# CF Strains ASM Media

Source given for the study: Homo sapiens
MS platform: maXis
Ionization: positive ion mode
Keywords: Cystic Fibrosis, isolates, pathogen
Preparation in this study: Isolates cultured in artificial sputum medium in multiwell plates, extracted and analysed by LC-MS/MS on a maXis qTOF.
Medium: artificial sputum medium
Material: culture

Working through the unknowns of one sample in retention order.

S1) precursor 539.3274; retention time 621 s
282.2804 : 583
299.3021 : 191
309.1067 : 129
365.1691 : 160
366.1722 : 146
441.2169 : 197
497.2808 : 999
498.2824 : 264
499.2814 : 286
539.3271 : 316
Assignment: Ion formula C31H49NaO4P+; adduct and structure open. Another ion of the same compound would help confirm this.

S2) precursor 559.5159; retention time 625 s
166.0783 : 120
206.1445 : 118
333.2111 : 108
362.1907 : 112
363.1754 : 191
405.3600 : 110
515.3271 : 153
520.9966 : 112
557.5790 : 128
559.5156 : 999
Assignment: Tentative composition C34H68N2NaO2+. Another ion of the same compound would help confirm this.

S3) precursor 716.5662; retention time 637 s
247.2450 : 122
252.2691 : 188 "C17H34N+"
264.2710 : 999
265.2719 : 230
506.4937 : 125 "C33H64NO2+"
518.4955 : 284 "C34H64NO2+"
575.5050 : 289 "C37H67O4+"
576.5144 : 133
577.5194 : 406 "C37H69O4+"
578.5264 : 129
Assignment: Ion formula C40H78NO9+; adduct and structure open. Class: Sphingolipids.

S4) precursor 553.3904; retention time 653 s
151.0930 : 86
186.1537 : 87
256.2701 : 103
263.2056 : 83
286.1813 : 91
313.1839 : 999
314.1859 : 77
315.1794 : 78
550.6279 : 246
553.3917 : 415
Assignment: Tentative composition C33H54NaO5+. A better scan would help confirm this. Much of the strong signal is not assigned to this ion.

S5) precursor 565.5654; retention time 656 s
264.2697 : 479 "C18H34N+"
265.2762 : 153
281.2909 : 265
282.2823 : 926
283.2832 : 188
299.3052 : 215 "C18H39N2O+"
309.3291 : 230 "C20H41N2+"
310.3115 : 999 "C20H40NO+"
311.3156 : 227
327.3378 : 147 "C20H43N2O+"
Assignment: Tentative composition C36H73N2O2+.
Candidates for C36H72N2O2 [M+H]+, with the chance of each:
N-[2-(hexadecanoylamino)ethyl]octadecanamide, CCCCCCCCCCCCCCCCCC(=O)NCCNC(=O)CCCCCCCCCCCCCCC: 29%
N-[4-(hexadecanoylamino)butyl]hexadecanamide, CCCCCCCCCCCCCCCC(=O)NCCCCNC(=O)CCCCCCCCCCCCCCC: 4%
other: 67%

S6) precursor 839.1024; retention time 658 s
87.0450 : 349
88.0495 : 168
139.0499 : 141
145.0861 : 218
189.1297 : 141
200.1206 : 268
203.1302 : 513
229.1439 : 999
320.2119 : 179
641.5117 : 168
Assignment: Small ions: 87.0450 C4H7O2+.

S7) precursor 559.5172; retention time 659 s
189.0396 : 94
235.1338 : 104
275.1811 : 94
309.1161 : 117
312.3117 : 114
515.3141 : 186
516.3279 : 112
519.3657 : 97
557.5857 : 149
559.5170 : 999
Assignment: Ion formula C34H68N2NaO2+; adduct and structure open. Another ion of the same compound would help confirm this.

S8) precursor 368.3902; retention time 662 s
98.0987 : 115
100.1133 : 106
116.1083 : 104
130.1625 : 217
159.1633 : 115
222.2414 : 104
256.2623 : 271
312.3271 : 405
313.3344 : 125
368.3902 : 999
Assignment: Tentative composition C24H50NO+.

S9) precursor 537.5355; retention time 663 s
256.2618 : 75 "C16H34NO+"
281.2944 : 94 "C18H37N2+"
281.3295 : 70
282.2788 : 999 "C18H36NO+"
282.3293 : 61
283.2820 : 192
284.2957 : 105 "C18H38NO+"
299.3067 : 418 "C18H39N2O+"
300.3096 : 86
497.3600 : 69
Assignment: Tentative composition C34H69N2O2+. Class: Fatty Acyls.
Candidates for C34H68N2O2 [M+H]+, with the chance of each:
N-[2-(hexadecanoylamino)ethyl]hexadecanamide, CCCCCCCCCCCCCCCC(=O)NCCNC(=O)CCCCCCCCCCCCCCC: 20%
2-hexyl-N-[2-(2-hexyldecanoylamino)ethyl]decanamide, CCCCCCCCC(CCCCCC)C(=O)NCCNC(=O)C(CCCCCC)CCCCCCCC: 3%
other: 77%

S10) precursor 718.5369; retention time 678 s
184.0776 : 414
265.2574 : 266
306.2794 : 216 "C20H36NO+"
575.5027 : 999 "C37H67O4+"
575.7089 : 152
576.5102 : 515 "C33H71NO4P+"
577.5178 : 752 "C37H69O4+"
578.5210 : 400
605.5461 : 220
715.5265 : 206
Assignment: Tentative composition C39H77NO8P+. Class: Glycerophospholipids.

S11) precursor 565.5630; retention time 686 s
237.2377 : 199
252.2702 : 201 "C17H34N+"
264.2694 : 644 "C18H34N+"
281.2975 : 177 "C18H37N2+"
282.2805 : 357 "C18H36NO+"
283.2831 : 211
299.3041 : 220 "C18H39N2O+"
309.3298 : 203
310.3082 : 999 "C20H40NO+"
311.3210 : 191
Assignment: Tentatively N-[2-(hexadecanoylamino)ethyl]octadecanamide, CCCCCCCCCCCCCCCCCC(=O)NCCNC(=O)CCCCCCCCCCCCCCC or a related isomer (C36H72N2O2, [M+H]+). A better scan would help confirm this.
Candidates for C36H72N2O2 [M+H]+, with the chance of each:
N-[2-(hexadecanoylamino)ethyl]octadecanamide, CCCCCCCCCCCCCCCCCC(=O)NCCNC(=O)CCCCCCCCCCCCCCC: 60%
other: 40%

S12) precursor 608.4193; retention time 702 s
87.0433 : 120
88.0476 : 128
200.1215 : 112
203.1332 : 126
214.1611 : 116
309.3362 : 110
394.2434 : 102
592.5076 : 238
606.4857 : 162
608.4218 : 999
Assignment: Tentative composition C38H55N3NaO2+. Another ion of the same compound would help confirm this.

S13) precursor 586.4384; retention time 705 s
362.1891 : 205 "C20H29NO3P+"
418.2499 : 469 "C24H37NO3P+"
419.2534 : 84
474.3129 : 999 "C28H45NO3P+"
474.3809 : 70
475.3165 : 285
476.3228 : 96
530.3734 : 408 "C32H53NO3P+ (C4H8 lost)"
531.3806 : 200
586.4406 : 102 "C36H61NO3P+ (precursor)"
Assignment: Likely formula C36H60NO3P ([M+H]+, ion C36H61NO3P+). Class: Benzene and substituted derivatives.
Candidates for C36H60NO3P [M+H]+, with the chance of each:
CCCCN(CCCC)P(=O)(Oc1ccc(C(C)(C)C)cc1C(C)(C)C)Oc1ccc(C(C)(C)C)cc1C(C)(C)C (in silico): 11%
CC(C)(C)c1cc(C(C)(C)C)c(OP(N)(=O)Oc2c(C(C)(C)C)cc(C(C)(C)C)cc2C(C)(C)C)c(C(C)(C)C)c1 (in silico): 3%
other: 86%

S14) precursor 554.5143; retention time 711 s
171.0177 : 105
197.0764 : 96
205.0700 : 105
252.2701 : 369 "C17H34N+"
253.2747 : 167
254.2498 : 93 "C16H32NO+"
264.2697 : 999 "C18H34N+"
265.2739 : 170
282.2776 : 249 "C18H36NO+"
535.4890 : 94
Assignment: Probably Cer 34:1;O3, C34H67NO4, as [M+H]+.

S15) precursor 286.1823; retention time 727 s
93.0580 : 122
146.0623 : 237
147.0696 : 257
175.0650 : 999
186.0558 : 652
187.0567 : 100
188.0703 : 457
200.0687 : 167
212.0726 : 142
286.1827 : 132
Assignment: Tentative composition C18H24NO2+. Much of the strong signal is not assigned to this ion.
